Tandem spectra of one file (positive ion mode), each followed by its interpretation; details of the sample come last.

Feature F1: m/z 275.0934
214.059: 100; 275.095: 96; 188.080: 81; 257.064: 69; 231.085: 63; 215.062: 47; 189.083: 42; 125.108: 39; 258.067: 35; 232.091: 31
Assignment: Precursor loses NH3 to 258.067. No confident formula. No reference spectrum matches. RT = 113 s

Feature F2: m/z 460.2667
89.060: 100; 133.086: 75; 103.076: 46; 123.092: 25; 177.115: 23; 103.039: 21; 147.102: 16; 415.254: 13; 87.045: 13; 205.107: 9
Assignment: Low-mass fragments fit 123.092 C7H11N2+, 103.039 C4H7O3+, 89.060 C4H9O2+, 87.045 C4H7O2+. Possible markers: 89.060 (polyethylene glycol unit). No confident formula. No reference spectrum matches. RT = 153 s

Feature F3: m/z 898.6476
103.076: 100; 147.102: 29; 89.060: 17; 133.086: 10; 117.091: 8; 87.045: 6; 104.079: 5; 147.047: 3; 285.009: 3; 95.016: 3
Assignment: Low-mass fragments fit 89.060 C4H9O2+, 87.045 C4H7O2+. Possible markers: 89.060 (polyethylene glycol unit). No confident formula. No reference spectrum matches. RT = 517 s

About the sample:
Organism or sample type: Homo sapiens
MS platform: Q Exactive
Study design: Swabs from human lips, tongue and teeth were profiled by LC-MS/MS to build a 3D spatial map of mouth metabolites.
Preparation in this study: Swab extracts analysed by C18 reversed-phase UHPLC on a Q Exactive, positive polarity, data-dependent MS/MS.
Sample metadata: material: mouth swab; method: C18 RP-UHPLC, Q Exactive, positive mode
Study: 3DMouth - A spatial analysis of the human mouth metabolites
